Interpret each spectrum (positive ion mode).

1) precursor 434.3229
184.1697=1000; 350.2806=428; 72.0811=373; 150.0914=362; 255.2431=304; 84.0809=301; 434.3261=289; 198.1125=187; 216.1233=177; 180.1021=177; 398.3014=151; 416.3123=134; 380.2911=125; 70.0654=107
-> C21H44N3O6+; most likely C21H43N3O6 as [M+H]+. No structure assigned. This scan alone may not settle the call. Retention time: 7.8 min.

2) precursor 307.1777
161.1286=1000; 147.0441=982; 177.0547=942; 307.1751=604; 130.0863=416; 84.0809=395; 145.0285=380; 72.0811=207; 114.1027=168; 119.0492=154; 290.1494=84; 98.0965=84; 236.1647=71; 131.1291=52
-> Fragment formulas: 161.1286 C7H17N2O2+, 147.0441 C9H7O2+. [M+H]+ of C15H22N4O3; best candidate, uncertain: Feruloyl agmatine, COc1cc(C=CC(=O)NCCCCNC(=N)N)ccc1O. Retention time: 7.8 min.
Structure candidates for C15H22N4O3 [M+H]+, most likely first: 0.67 Feruloyl agmatine, COc1cc(C=CC(=O)NCCCCNC(=N)N)ccc1O | 0.06 COc1cc(C=CC(=O)NC(N)=NCCCCN)ccc1O | 0.27 none of these

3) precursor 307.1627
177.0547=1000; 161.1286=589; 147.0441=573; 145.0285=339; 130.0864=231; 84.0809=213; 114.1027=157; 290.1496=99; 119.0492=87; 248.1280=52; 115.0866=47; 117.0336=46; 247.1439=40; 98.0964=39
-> Ion formula probably C14H24N2NaO4+. Another ion of the same compound would help confirm this. Retention time: 8.0 min.

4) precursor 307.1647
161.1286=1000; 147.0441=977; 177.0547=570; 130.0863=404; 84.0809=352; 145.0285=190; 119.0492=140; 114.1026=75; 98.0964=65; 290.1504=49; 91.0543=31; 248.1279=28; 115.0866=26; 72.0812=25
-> C16H23N2O4+; most likely C16H22N2O4 as [M+H]+. No structure assigned. This scan alone may not settle the call. Retention time: 8.0 min.

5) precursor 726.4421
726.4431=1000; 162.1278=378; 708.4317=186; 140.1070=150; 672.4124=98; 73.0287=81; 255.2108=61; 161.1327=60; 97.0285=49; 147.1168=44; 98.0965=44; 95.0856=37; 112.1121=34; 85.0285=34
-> C38H64NO12+; most likely C38H63NO12 as [M+H]+. No structure assigned. Retention time: 8.4 min.

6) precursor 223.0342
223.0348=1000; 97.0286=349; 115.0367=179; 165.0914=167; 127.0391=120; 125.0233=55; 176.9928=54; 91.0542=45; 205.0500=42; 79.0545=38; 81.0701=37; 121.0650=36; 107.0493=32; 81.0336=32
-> Main product ions: 176.9928 C3H7NaO5P+, 115.0367 C3H8NaO3+, 97.0286 C5H5O2+, 81.0336 C5H5O+. C5H13NaO6P+; most likely C5H13O6P as [M+Na]+. No structure assigned. Retention time: 8.5 min.
Structure candidates for C5H13O6P [M+Na]+, most likely first: 0.19 2,3-dihydroxypropyl ethyl hydrogen phosphate, CCOP(=O)(O)OCC(O)CO | 0.11 1,3-dihydroxypropan-2-yl ethyl hydrogen phosphate, CCOP(=O)(O)OC(CO)CO | 0.70 none of these

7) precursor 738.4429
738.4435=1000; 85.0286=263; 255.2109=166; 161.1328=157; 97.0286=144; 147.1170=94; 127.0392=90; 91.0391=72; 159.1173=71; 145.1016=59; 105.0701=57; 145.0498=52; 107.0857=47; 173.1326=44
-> C39H64NO12+; most likely C39H63NO12 as [M+H]+. No structure assigned. Retention time: 8.5 min.

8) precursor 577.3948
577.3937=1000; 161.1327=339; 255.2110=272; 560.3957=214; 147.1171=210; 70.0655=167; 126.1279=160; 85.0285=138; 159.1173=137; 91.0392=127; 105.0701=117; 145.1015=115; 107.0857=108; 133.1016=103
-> C33H54NO7+; most likely C33H53NO7 as [M+H]+. No structure assigned. The selected precursor is its M+1 isotope peak. Retention time: 8.6 min.

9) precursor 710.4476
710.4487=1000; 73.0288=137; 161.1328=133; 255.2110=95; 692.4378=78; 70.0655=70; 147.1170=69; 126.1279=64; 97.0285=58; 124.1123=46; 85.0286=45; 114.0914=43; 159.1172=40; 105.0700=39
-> Fragments: 692.4378 C38H62NO10+, 255.2110 C19H27+, 161.1328 C12H17+, 73.0288 C3H5O2+. Tentatively CC1CCC2(NC1)OC1CC3C4CCC5CC(OC6OC(CO)C(OC7OCC(O)C(O)C7O)C(O)C6O)CCC5(C)C4CCC3(C)C1C2C or a related isomer (C38H63NO11, [M+H]+). Likely class: Steroids and steroid derivatives. Retention time: 8.6 min.
Structure candidates for C38H63NO11 [M+H]+, most likely first: 0.33 CC1CCC2(NC1)OC1CC3C4CCC5CC(OC6OC(CO)C(OC7OCC(O)C(O)C7O)C(O)C6O)CCC5(C)C4CCC3(C)C1C2C | 0.04 CC1CCC2(NC1)OC1CC3C4CCC5CC(OC6OC(CO)C(O)C(OC7OCC(O)C(O)C7O)C6O)CCC5(C)C4CCC3(C)C1C2C | 0.03 CC1CCC2(NC1)OC1CC3C4CCC5CC(OC6OC(COC7OCC(O)C(O)C7O)C(O)C(O)C6O)CCC5(C)C4CCC3(C)C1C2C | 0.60 none of these

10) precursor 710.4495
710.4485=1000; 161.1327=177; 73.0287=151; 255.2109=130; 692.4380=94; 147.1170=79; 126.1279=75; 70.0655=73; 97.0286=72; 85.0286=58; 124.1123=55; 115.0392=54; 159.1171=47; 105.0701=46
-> Fragments: 692.4380 C38H62NO10+, 255.2109 C19H27+, 161.1327 C12H17+, 73.0287 C3H5O2+. Tentatively CC1CCC2(NC1)OC1CC3C4CCC5CC(OC6OC(CO)C(OC7OCC(O)C(O)C7O)C(O)C6O)CCC5(C)C4CCC3(C)C1C2C or a related isomer (C38H63NO11, [M+H]+). Retention time: 8.6 min.
Structure candidates for C38H63NO11 [M+H]+, most likely first: 0.33 CC1CCC2(NC1)OC1CC3C4CCC5CC(OC6OC(CO)C(OC7OCC(O)C(O)C7O)C(O)C6O)CCC5(C)C4CCC3(C)C1C2C | 0.04 CC1CCC2(NC1)OC1CC3C4CCC5CC(OC6OC(CO)C(O)C(OC7OCC(O)C(O)C7O)C6O)CCC5(C)C4CCC3(C)C1C2C | 0.03 CC1CCC2(NC1)OC1CC3C4CCC5CC(OC6OC(COC7OCC(O)C(O)C7O)C(O)C(O)C6O)CCC5(C)C4CCC3(C)C1C2C | 0.60 none of these

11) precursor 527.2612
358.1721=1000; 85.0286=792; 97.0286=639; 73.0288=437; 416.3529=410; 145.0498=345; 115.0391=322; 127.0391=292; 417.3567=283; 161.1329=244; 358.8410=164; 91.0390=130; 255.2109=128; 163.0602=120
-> Small ions: 161.1329 C12H17+, 127.0391 C6H7O3+, 115.0391 C5H7O3+, 97.0286 C5H5O2+, 91.0390 C3H7O3+, 85.0286 C4H5O2+, 73.0288 C3H5O2+. Retention time: 8.6 min.

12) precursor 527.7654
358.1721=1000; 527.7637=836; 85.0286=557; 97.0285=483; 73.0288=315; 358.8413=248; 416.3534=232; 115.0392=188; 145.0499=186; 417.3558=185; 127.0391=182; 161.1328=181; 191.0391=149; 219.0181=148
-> Small ions: 161.1328 C12H17+, 127.0391 C6H7O3+, 115.0392 C5H7O3+, 97.0285 C5H5O2+, 85.0286 C4H5O2+, 73.0288 C3H5O2+. Retention time: 8.6 min.

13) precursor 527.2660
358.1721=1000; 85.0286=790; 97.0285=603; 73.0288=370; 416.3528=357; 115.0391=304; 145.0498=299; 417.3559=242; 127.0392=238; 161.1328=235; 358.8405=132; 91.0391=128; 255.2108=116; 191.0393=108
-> Small ions: 161.1328 C12H17+, 127.0392 C6H7O3+, 115.0391 C5H7O3+, 97.0285 C5H5O2+, 91.0391 C3H7O3+, 85.0286 C4H5O2+, 73.0288 C3H5O2+. Retention time: 8.6 min.

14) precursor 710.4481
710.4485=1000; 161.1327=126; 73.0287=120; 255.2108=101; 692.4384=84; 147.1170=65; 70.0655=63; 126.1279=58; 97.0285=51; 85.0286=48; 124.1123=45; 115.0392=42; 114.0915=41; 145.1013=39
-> Assigned ions: 161.1327 C12H17+, 73.0287 C3H5O2+. Tentatively CC1CCC2(NC1)OC1CC3C4CCC5CC(OC6OC(CO)C(OC7OCC(O)C(O)C7O)C(O)C6O)CCC5(C)C4CCC3(C)C1C2C or a related isomer (C38H63NO11, [M+H]+). Retention time: 8.6 min.
Structure candidates for C38H63NO11 [M+H]+, most likely first: 0.33 CC1CCC2(NC1)OC1CC3C4CCC5CC(OC6OC(CO)C(OC7OCC(O)C(O)C7O)C(O)C6O)CCC5(C)C4CCC3(C)C1C2C | 0.04 CC1CCC2(NC1)OC1CC3C4CCC5CC(OC6OC(CO)C(O)C(OC7OCC(O)C(O)C7O)C6O)CCC5(C)C4CCC3(C)C1C2C | 0.03 CC1CCC2(NC1)OC1CC3C4CCC5CC(OC6OC(COC7OCC(O)C(O)C7O)C(O)C(O)C6O)CCC5(C)C4CCC3(C)C1C2C | 0.60 none of these

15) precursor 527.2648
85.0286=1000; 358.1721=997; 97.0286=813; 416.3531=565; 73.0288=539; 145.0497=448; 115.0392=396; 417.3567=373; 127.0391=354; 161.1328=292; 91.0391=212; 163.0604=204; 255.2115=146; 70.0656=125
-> Small ions: 161.1328 C12H17+, 127.0391 C6H7O3+, 115.0392 C5H7O3+, 97.0286 C5H5O2+, 91.0391 C3H7O3+, 85.0286 C4H5O2+, 73.0288 C3H5O2+, 70.0656 C4H8N+. Retention time: 8.6 min.

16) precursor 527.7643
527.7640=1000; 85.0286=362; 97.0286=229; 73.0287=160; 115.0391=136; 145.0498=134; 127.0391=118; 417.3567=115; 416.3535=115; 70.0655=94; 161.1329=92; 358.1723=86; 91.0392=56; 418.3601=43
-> Small ions: 161.1329 C12H17+, 127.0391 C6H7O3+, 115.0391 C5H7O3+, 97.0286 C5H5O2+, 91.0392 C3H7O3+, 85.0286 C4H5O2+, 73.0287 C3H5O2+, 70.0655 C4H8N+. Possible markers: 70.0655 (proline immonium). Retention time: 8.7 min.

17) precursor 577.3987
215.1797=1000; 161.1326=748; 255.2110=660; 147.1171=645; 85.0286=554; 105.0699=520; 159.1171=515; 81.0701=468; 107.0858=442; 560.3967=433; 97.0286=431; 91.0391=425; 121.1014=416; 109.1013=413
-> Small ions: 161.1326 C12H17+, 159.1171 C12H15+, 147.1171 C11H15+, 107.0858 C8H11+, 105.0699 C8H9+, 97.0286 C5H5O2+, 85.0286 C4H5O2+, 81.0701 C6H9+. Retention time: 8.7 min.

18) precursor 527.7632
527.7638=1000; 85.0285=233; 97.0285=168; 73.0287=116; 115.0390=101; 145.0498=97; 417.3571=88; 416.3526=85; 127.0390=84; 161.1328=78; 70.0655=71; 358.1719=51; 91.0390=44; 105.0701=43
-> Small ions: 161.1328 C12H17+, 127.0390 C6H7O3+, 115.0390 C5H7O3+, 97.0285 C5H5O2+, 91.0390 C3H7O3+, 85.0285 C4H5O2+, 73.0287 C3H5O2+, 70.0655 C4H8N+. Possible markers: 70.0655 (proline immonium). Retention time: 8.7 min.

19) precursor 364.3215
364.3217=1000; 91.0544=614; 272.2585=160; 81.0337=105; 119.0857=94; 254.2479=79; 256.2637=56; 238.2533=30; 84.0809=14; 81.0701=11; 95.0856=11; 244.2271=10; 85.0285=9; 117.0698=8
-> Ion formula probably C23H42NO2+. The call may need more than this one scan. Retention time: 8.7 min.

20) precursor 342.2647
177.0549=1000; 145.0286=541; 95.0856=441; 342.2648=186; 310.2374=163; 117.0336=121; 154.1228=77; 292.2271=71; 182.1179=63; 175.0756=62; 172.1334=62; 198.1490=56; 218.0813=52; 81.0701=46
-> Fragments: 310.2374 C18H32NO3+, 154.1228 C9H16NO+, 117.0336 C8H5O+, 95.0856 C7H11+. Composition C19H36NO4+; not identified further. Retention time: 8.9 min.

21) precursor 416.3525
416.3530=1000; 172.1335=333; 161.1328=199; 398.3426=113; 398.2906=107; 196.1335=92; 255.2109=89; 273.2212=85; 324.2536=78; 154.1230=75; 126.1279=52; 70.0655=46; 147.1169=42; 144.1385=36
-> Peaks explained: 398.3426 C27H44NO+, 196.1335 C11H18NO2+, 172.1335 C9H18NO2+, 161.1328 C12H17+. Likely Tomatidine, CC1CCC2(NC1)OC1CC3C4CCC5CC(O)CCC5(C)C4CCC3(C)C1C2C (C27H45NO2, [M+H]+). Retention time: 9.0 min.
Structure candidates for C27H45NO2 [M+H]+, most likely first: 0.82 Tomatidine, CC1CCC2(NC1)OC1CC3C4CCC5CC(O)CCC5(C)C4CCC3(C)C1C2C | 0.18 none of these

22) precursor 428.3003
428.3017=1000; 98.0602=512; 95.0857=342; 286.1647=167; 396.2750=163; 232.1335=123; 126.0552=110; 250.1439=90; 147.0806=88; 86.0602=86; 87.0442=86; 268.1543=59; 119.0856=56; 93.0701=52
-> Formula candidates: C23H42NO6+ (95% of fragment height). If C23H42NO6+: assigned ions: 396.2750 C22H38NO5+, 286.1647 C14H24NO5+, 95.0857 C7H11+. Precursor loses CH4O to 396.2750. Retention time: 9.0 min.

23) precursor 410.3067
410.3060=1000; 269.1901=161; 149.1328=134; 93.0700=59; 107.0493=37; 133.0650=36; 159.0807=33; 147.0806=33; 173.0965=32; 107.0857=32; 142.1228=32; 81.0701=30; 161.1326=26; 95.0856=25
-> Formula candidates: C27H40NO2+ (100% of fragment height). If C27H40NO2+: fragments: 269.1901 C19H25O+, 149.1328 C11H17+, 93.0700 C7H9+. Retention time: 9.1 min.

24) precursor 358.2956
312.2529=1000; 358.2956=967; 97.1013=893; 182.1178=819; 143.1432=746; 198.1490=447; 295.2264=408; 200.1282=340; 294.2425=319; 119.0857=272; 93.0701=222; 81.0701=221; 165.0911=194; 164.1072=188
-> Ion formula probably C20H40NO4+. This scan alone may not settle the call. Retention time: 9.3 min.

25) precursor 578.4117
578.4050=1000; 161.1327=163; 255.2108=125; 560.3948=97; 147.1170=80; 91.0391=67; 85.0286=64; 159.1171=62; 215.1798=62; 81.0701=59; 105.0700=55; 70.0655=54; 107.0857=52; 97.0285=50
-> Small ions: 161.1327 C12H17+, 159.1171 C12H15+, 147.1170 C11H15+, 105.0700 C8H9+, 91.0391 C3H7O3+, 85.0286 C4H5O2+, 81.0701 C6H9+, 70.0655 C4H8N+. Possible markers: 70.0655 (proline immonium). Retention time: 9.3 min.

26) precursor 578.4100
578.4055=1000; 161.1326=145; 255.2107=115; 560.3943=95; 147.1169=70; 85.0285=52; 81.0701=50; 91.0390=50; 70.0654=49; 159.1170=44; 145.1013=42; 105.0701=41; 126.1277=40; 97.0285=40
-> Small ions: 161.1326 C12H17+, 159.1170 C12H15+, 147.1169 C11H15+, 145.1013 C11H13+, 91.0390 C3H7O3+, 85.0285 C4H5O2+, 81.0701 C6H9+, 70.0654 C4H8N+. Possible markers: 70.0654 (proline immonium). Retention time: 9.3 min.

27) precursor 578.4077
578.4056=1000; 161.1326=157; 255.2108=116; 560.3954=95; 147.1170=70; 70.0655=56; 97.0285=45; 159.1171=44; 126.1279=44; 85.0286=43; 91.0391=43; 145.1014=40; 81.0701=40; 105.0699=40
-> Peaks explained: 560.3954 C33H54NO6+, 255.2108 C19H27+, 161.1326 C12H17+. Ion formula probably C33H56NO7+. Retention time: 9.4 min.
Structure candidates for C33H55NO7 [M+H]+, most likely first: 0.44 CC1CCC2(NC1)OC1CC3C4CCC5CC(OC6OC(CO)C(O)C(O)C6O)CCC5(C)C4CCC3(C)C1C2C | 0.04 Capsicastrine, CC1CCC(C(C)C2C(O)CC3C4CC=C5CC(OC6OC(CO)C(O)C(O)C6O)CCC5(C)C4CCC32C)NC1 | 0.52 none of these

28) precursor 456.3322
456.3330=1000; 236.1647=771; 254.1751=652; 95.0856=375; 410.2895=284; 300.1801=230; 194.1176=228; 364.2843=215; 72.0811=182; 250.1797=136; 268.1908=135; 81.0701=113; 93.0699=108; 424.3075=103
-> Fragment formulas: 410.2895 C23H40NO5+, 300.1801 C15H26NO5+, 254.1751 C14H24NO3+, 236.1647 C14H22NO2+, 194.1176 C11H16NO2+, 95.0856 C7H11+. Ion formula probably C25H46NO6+. Retention time: 10.2 min.

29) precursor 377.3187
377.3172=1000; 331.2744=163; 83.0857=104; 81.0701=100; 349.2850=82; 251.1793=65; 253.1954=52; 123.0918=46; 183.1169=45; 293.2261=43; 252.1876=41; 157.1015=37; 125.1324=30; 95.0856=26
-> Small ions: 157.1015 C12H13+, 125.1324 C9H17+, 123.0918 C7H11N2+, 95.0856 C7H11+, 83.0857 C6H11+, 81.0701 C6H9+. Retention time: 10.2 min.

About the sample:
Source: Solanum lycopersicum
Mass spectrometer: Q Exactive
Preparation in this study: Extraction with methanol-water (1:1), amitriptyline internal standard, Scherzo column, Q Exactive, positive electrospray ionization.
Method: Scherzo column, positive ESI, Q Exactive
Time: 1 days post planting
Material: Seedling
Extract: methanol-water (1:1)
Study: Tomato Endophyte Positive Mode
Tags: Tomato, Endophyte
